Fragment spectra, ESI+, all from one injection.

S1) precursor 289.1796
93.070:41[C7H9+] 105.070:32[C8H9+] 143.086:23[C11H11+] 155.086:21[C12H11+] 157.102:24[C12H13+] 159.117:30[C12H15+] 169.101:31[C13H13+] 183.117:24[C14H15+] 197.133:90[C15H17+] 207.117:26[C16H15+] 211.148:66[C16H19+] 215.143:45[C15H19O+] 225.128:67[C16H17O+] 228.089:33 229.134:27 229.159:45[C16H21O+] 242.105:38 243.138:47[C16H19O2+] 257.129:100 271.133:33 271.169:34[C18H23O2+] 289.180:48[C18H25O3+ precursor]
ID: Best ion formula, uncertain: C18H25O3+. Retention 7.3 min.

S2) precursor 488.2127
87.044:7[C4H7O2+] 89.060:6[C4H9O2+] 99.044:9[C5H7O2+] 109.065:6[C7H9O+] 113.023:29[C5H5O3+] 149.024:49[C8H5O3+] 171.065:100[C8H11O4+] 189.076:10[C8H13O5+] 207.066:36[C11H11O4+] 241.123:6[C16H17O2+] 247.117:22 265.105:11 361.165:6[C20H25O6+] 375.181:6[C21H27O6+] 379.175:6[C20H27O7+] 393.147:7 403.179:8 407.170:6[C21H27O8+] 421.146:7 421.187:7 447.348:6 453.167:7
ID: Likely formula C22H30O11 ([M+NH4]+, ion C22H34NO11+). Likely class: Carboxylic acids and derivatives. Retention 7.3 min.

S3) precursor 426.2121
87.044:29[C4H7O2+] 99.044:25[C5H7O2+] 117.055:32[C5H9O3+] 243.138:27[C16H19O2+] 253.122:24 271.133:37 285.148:36[C18H21O3+] 299.127:36 299.164:22[C19H23O3+] 303.159:25[C18H23O4+] 313.143:59[C19H21O4+] 317.138:28[C18H21O5+] 331.154:46[C19H23O5+] 341.138:24[C20H21O5+] 345.170:34[C20H25O5+] 349.165:34[C19H25O6+] 359.149:66[C20H23O6+] 363.180:44[C20H27O6+] 373.164:35[C21H25O6+] 377.160:60[C20H25O7+] 391.174:100 409.187:52[C21H29O8+]
ID: Likely formula C21H28O8 ([M+NH4]+, ion C21H32NO8+). Retention 7.3 min.

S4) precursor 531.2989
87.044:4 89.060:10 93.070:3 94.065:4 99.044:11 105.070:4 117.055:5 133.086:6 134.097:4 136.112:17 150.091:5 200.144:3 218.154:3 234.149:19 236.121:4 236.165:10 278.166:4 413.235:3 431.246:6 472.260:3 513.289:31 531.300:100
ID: Losses from the precursor: H2O to 513.289. Low-mass fragments fit 150.091 C9H12NO+, 136.112 C9H14N+, 134.097 C9H12N+, 133.086 C6H13O3+, 117.055 C5H9O3+, 105.070 C8H9+, 99.044 C5H7O2+, 94.065 C6H8N+, 93.070 C7H9+, 89.060 C4H9O2+, 87.044 C4H7O2+. No formula scored well. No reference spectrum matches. Retention 7.3 min.

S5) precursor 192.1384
91.054:3[C7H7+] 100.076:16[C5H10NO+] 119.049:72[C8H7O+] 192.139:100[C12H18NO+ precursor]
ID: Tentatively DEET, CCN(CC)C(=O)c1cccc(C)c1 (C12H17NO, [M+H]+). Likely class: Benzene and substituted derivatives. Retention 7.4 min.
Ranked candidates for C12H17NO [M+H]+: DEET, CCN(CC)C(=O)c1cccc(C)c1 (52%) | none of these (48%)

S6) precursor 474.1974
109.065:6[C7H9O+] 123.080:6[C8H11O+] 129.055:6[C6H9O3+] 149.024:100[C8H5O3+] 189.056:6[C11H9O3+] 189.076:37[C8H13O5+] 193.050:15[C10H9O4+] 207.065:33[C11H11O4+] 227.108:7 301.143:7[C18H21O4+] 315.122:6[C18H19O5+] 319.155:6[C18H23O5+] 329.138:7[C19H21O5+] 347.149:10[C19H23O6+] 361.165:8[C20H25O6+] 365.160:7[C19H25O7+] 379.178:7 389.159:6 407.170:12 425.186:8 439.159:13 447.349:8
ID: Best ion formula, uncertain: C21H32NO11+. Retention 7.4 min.

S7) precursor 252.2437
83.086:3[C6H11+] 125.108:20[C7H13N2+] 153.139:1[C9H17N2+] 170.165:2[C9H20N3+] 207.186:4[C13H23N2+] 252.244:100[C15H30N3+ precursor]
ID: Tentatively 2,3-dicyclohexyl-1,1-dimethylguanidine, CN(C)C(=NC1CCCCC1)NC1CCCCC1 (C15H29N3, [M+H]+). Likely class: Organonitrogen compounds. Retention 7.5 min.
Ranked candidates for C15H29N3 [M+H]+: 2,3-dicyclohexyl-1,1-dimethylguanidine, CN(C)C(=NC1CCCCC1)NC1CCCCC1 (51%) | none of these (49%)

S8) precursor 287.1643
81.070:13[C6H9+] 131.086:20[C10H11+] 143.086:14[C11H11+] 157.101:19[C12H13+] 171.081:15[C12H11O+] 175.016:76 177.091:13[C11H13O2+] 181.102:14[C14H13+] 183.117:15[C14H15+] 185.096:14[C13H13O+] 185.133:25[C14H17+] 195.117:35[C15H15+] 199.112:14[C14H15O+] 199.148:14[C15H19+] 209.133:53[C16H17+] 213.128:34[C15H17O+] 227.144:66[C16H19O+] 231.079:15 237.130:19 255.139:61[C17H19O2+] 269.154:14[C18H21O2+] 287.164:100[C18H23O3+ precursor]
ID: The ion is C18H23O3+. Retention 7.6 min.

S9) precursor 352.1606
101.023:6[C4H5O3+] 111.008:5[C5H3O3+] 119.034:4[C4H7O4+] 129.018:100[C5H5O4+] 143.034:50[C6H7O4+] 185.081:93[C9H13O4+] 217.107:20[C10H17O5+]
ID: Tentatively CCCCOC(=O)COC(=O)CC(O)(CC(=O)OC)C(=O)OC or a related isomer (C14H22O9, [M+NH4]+). Likely class: Carboxylic acids and derivatives. Retention 7.6 min.

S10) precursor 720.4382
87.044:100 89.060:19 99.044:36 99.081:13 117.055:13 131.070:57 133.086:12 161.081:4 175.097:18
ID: Candidate ion formulas, none certain: C32H66NO16+ (score 0.75, explains 98%). Top candidate: [M+NH4]+ of C32H62O16. Under C32H66NO16+: assigned ions: 175.097 C8H15O4+, 161.081 C7H13O4+, 133.086 C6H13O3+, 131.070 C6H11O3+, 117.055 C5H9O3+, 99.081 C6H11O+, 99.044 C5H7O2+, 89.060 C4H9O2+, 87.044 C4H7O2+. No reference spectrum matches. Retention 7.6 min.

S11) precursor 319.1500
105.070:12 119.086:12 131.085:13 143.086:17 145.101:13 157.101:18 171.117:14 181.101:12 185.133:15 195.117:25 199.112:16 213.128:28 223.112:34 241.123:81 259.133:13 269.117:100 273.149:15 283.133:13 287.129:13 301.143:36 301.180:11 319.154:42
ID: Likely calcium adduct ion: CaC13H29NO3S+. Retention 7.7 min.

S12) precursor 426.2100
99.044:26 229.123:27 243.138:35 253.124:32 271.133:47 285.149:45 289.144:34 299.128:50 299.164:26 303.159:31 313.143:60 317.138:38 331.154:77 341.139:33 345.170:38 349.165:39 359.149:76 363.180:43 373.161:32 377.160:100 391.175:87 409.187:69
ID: Low-mass fragments fit 99.044 C5H7O2+. No formula scored well. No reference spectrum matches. Retention 7.7 min.

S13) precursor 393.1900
107.085:31[C8H11+] 109.065:33[C7H9O+] 119.085:30[C9H11+] 145.102:30[C11H13+] 157.101:34[C12H13+] 183.117:32[C14H15+] 199.112:32[C14H15O+] 213.091:31[C14H13O2+] 213.127:36[C15H17O+] 241.123:40[C16H17O2+] 255.138:43[C17H19O2+] 269.154:39[C18H21O2+] 273.150:31 287.103:65 297.150:51[C19H21O3+] 301.145:34[C18H21O4+] 315.160:61[C19H23O4+] 329.111:100 343.156:33 361.140:72 375.180:45[C21H27O6+] 393.191:99[C21H29O7+ precursor]
ID: Likely formula C21H28O7 ([M+H]+, ion C21H29O7+). A better scan would help confirm this. Retention 7.7 min.

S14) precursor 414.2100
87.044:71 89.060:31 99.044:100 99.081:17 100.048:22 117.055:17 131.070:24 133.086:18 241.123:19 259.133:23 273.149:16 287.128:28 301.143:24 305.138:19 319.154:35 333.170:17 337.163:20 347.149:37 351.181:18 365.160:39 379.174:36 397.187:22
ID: Losses from the precursor: H2O + NH3 to 379.174. Low-mass fragments fit 133.086 C6H13O3+, 131.070 C6H11O3+, 117.055 C5H9O3+, 99.081 C6H11O+, 99.044 C5H7O2+, 89.060 C4H9O2+, 87.044 C4H7O2+. No formula scored well. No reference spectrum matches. Retention 7.7 min.

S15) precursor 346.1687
95.086:22[C7H11+] 131.085:24[C10H11+] 145.102:17[C11H13+] 159.117:16[C12H15+] 171.011:52[C7H7O3S+] 185.027:100[C8H9O3S+] 191.107:18[C12H15O2+] 198.140:44[C15H18+•] 199.043:54[C9H11O3S+] 213.058:35[C10H13O3S+] 219.102:18[C13H15O3+] 223.043:37 227.074:21[C11H15O3S+] 237.058:17 251.129:17[C14H19O4+] 255.103:16 265.107:16 269.141:16 279.101:46 297.110:31 315.125:34 346.170:40[C16H28NO5S+ precursor]
ID: Best ion formula, uncertain: C16H28NO5S+. A better scan would help confirm this. Retention 7.7 min.

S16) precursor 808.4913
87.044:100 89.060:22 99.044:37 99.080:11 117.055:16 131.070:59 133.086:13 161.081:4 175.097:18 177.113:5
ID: Low-mass fragments fit 133.086 C6H13O3+, 131.070 C6H11O3+, 117.055 C5H9O3+, 99.080 C6H11O+, 99.044 C5H7O2+, 89.060 C4H9O2+, 87.044 C4H7O2+. No formula scored well. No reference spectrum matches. Retention 7.7 min.

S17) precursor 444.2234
109.065:24[C7H9O+] 149.024:100[C8H5O3+] 207.065:34[C11H11O4+] 215.108:22 229.123:22[C15H17O2+] 243.138:23[C16H19O2+] 257.117:23 271.133:29 285.112:24 289.143:32 299.127:28[C18H19O4+] 303.122:26 317.139:48[C18H21O5+] 331.154:40[C19H23O5+] 335.149:30[C18H23O6+] 345.133:23[C19H21O6+] 349.165:39[C19H25O6+] 359.148:24 377.160:56[C20H25O7+] 391.172:22 395.169:50 409.186:37[C21H29O8+]
ID: Likely formula C21H30O9 ([M+NH4]+, ion C21H34NO9+). Retention 7.7 min.

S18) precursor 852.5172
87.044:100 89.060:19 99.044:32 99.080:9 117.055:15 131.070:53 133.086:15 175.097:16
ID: Low-mass fragments fit 133.086 C6H13O3+, 131.070 C6H11O3+, 117.055 C5H9O3+, 99.080 C6H11O+, 99.044 C5H7O2+, 89.060 C4H9O2+, 87.044 C4H7O2+. No formula scored well. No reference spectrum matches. Retention 7.8 min.

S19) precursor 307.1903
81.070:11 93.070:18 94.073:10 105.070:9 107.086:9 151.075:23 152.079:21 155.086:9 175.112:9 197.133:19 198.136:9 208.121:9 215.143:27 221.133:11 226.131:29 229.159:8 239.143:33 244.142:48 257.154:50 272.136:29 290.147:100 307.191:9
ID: The ion is C18H27O4+. A better scan would help confirm this. Some main peaks are unassigned, so the spectrum may be mixed. Retention 7.8 min.

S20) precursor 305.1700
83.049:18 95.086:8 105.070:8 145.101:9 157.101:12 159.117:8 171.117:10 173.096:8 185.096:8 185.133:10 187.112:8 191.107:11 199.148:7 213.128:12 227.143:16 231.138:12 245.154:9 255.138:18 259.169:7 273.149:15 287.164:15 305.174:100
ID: Likely calcium adduct ion: CaC13H31NO2S+. Retention 7.8 min.

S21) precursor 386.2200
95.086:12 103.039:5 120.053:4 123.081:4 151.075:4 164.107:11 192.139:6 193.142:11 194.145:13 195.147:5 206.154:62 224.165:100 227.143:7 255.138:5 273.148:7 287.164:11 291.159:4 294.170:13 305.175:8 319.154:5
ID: Low-mass fragments fit 164.107 C10H14NO+, 95.086 C7H11+. No formula scored well. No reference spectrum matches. Retention 7.8 min.

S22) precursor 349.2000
81.070:26[C6H9+] 95.086:29[C7H11+] 107.086:27[C8H11+] 119.086:30[C9H11+] 129.018:100[C5H5O4+] 133.101:20[C10H13+] 143.034:43[C6H7O4+] 145.101:26[C11H13+] 157.101:22[C12H13+] 159.117:21[C12H15+] 171.117:22[C13H15+] 183.117:21[C14H15+] 185.081:52[C9H13O4+] 229.122:21[C15H17O2+] 243.138:21[C16H19O2+] 271.133:21[C17H19O3+] 271.169:19[C18H23O2+] 285.185:27[C19H25O2+] 303.195:25[C19H27O3+] 331.154:25 331.191:29[C20H27O4+] 349.200:42[C20H29O5+ precursor]
ID: Likely formula C20H28O5 ([M+H]+, ion C20H29O5+). A better scan would help confirm this. Retention 7.8 min.

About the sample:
Source given for the study: environmental samples
Instrument: Q Exactive
Extract: solid-phase extraction (PPL)
Material: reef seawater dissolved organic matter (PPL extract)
Setting: coral reef, Moorea
Data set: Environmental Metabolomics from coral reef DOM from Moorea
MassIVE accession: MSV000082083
